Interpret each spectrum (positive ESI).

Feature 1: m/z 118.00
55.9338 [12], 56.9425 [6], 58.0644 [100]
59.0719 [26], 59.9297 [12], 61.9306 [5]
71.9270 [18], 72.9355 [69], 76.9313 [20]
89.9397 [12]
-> Likely inorganic or metal-containing ion. (p = 0.80). tR 752 s.

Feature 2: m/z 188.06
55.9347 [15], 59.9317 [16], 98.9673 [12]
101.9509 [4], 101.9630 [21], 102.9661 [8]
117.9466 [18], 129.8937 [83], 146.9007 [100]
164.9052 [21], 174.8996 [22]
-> Likely inorganic or metal-containing ion. (p = 0.80). tR 754 s.

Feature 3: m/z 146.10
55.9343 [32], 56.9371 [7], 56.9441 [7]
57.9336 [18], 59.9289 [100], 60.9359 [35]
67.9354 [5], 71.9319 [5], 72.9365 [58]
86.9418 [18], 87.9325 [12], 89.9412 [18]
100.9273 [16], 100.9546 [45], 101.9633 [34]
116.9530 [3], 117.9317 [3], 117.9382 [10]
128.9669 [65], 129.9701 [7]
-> Likely inorganic or metal-containing ion. (p = 0.80). tR 754 s.

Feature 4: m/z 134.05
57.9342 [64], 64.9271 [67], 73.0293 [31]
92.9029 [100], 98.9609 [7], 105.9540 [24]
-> Likely inorganic or metal-containing ion. (p = 0.80). tR 754 s.

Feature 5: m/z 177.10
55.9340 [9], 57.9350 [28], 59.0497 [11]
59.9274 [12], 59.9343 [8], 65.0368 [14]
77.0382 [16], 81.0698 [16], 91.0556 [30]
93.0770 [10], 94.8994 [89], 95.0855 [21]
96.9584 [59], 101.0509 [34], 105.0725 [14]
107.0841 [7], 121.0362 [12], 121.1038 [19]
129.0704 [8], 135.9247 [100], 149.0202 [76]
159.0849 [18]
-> Likely inorganic or metal-containing ion. This scan alone may not settle the call. (p = 0.78). tR 752 s.

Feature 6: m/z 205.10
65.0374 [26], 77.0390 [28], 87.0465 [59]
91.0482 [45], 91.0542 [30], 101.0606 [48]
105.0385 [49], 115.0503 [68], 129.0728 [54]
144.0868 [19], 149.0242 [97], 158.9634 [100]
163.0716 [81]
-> No confident match or formula. The spectrum may be mixed. tR 752 s.

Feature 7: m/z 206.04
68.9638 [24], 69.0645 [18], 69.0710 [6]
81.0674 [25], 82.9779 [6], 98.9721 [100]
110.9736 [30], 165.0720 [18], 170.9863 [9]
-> Likely inorganic or metal-containing ion. (p = 0.80). tR 754 s.

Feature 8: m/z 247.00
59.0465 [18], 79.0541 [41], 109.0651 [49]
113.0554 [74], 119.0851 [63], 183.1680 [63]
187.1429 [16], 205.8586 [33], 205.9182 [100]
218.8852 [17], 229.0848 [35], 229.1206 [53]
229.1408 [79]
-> Not annotated. tR 753 s.

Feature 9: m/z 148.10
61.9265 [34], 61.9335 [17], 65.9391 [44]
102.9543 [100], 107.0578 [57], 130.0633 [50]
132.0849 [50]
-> Likely inorganic or metal-containing ion. This scan alone may not settle the call. (p = 0.78). tR 752 s.

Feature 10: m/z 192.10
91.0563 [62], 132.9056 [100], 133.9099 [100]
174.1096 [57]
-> Likely inorganic or metal-containing ion. This scan alone may not settle the call. (p = 0.78). tR 754 s.

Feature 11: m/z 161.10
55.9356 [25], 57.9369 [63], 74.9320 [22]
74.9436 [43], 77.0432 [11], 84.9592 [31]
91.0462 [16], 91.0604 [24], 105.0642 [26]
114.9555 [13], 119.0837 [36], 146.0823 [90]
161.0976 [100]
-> Likely inorganic or metal-containing ion. This scan alone may not settle the call. (p = 0.78). tR 754 s.

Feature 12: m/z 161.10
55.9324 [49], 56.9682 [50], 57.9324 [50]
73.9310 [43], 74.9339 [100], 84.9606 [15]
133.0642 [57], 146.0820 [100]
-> Likely inorganic or metal-containing ion. This scan alone may not settle the call. (p = 0.78) The spectrum may be mixed. tR 752 s.

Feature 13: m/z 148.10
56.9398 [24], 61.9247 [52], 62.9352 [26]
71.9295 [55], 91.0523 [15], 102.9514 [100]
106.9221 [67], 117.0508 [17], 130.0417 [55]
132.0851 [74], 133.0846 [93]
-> Likely inorganic or metal-containing ion. This scan alone may not settle the call. (p = 0.78). tR 754 s.

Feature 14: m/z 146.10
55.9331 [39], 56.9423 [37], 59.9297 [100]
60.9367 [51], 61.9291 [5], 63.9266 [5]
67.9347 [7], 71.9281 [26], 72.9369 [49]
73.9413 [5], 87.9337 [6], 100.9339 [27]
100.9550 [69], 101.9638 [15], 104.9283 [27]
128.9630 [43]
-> Likely inorganic or metal-containing ion. (p = 0.80). tR 752 s.

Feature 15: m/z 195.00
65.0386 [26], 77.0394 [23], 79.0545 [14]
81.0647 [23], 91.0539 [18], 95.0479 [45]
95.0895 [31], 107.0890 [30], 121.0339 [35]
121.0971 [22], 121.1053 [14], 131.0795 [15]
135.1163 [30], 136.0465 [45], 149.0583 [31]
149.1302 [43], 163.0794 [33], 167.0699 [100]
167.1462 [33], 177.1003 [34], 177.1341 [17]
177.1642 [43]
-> Not annotated. tR 753 s.

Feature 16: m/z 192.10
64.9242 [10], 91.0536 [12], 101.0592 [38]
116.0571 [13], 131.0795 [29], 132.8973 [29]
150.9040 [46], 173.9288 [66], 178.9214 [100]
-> Likely inorganic or metal-containing ion. This scan alone may not settle the call. (p = 0.78). tR 752 s.

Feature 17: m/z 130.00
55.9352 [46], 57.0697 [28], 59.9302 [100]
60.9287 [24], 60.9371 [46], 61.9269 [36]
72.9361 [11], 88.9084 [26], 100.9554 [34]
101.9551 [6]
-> Likely inorganic or metal-containing ion. (p = 0.80). tR 753 s.

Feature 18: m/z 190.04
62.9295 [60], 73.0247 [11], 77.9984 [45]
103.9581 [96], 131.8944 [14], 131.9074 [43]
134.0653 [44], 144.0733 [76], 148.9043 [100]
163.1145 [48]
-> Likely inorganic or metal-containing ion. This scan alone may not settle the call. (p = 0.78). tR 751 s.

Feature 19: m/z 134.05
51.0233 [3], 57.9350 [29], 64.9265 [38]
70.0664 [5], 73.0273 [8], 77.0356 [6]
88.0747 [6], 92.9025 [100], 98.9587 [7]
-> Likely inorganic or metal-containing ion. This scan alone may not settle the call. (p = 0.78). tR 751 s.

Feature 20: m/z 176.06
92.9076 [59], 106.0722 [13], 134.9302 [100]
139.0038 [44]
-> Likely inorganic or metal-containing ion. This scan alone may not settle the call. (p = 0.78). tR 753 s.

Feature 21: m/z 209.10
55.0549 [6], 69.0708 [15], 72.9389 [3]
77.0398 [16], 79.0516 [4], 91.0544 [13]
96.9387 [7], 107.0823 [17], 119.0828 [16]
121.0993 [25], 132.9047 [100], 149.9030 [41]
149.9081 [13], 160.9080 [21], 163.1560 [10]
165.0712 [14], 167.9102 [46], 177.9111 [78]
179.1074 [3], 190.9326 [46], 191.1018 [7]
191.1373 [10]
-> Likely inorganic or metal-containing ion. This scan alone may not settle the call. (p = 0.78). tR 753 s.

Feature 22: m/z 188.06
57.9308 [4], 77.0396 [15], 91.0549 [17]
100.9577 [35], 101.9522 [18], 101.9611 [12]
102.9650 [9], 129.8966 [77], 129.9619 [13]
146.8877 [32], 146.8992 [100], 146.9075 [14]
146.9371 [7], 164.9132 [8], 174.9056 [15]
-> Likely inorganic or metal-containing ion. (p = 0.80). tR 751 s.

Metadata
Sample origin: Mus musculus
Acquired on: ABI Sciex 5600 TripleTOF
Sample: genotype: wild type; treatment: untreated control; material: serum; chromatography: Reversed phase; ACQUITY UPLC BEH C18 (100 x 2.1mm,1.7um)
Study: Six tryptophan metabolites in mouse serum
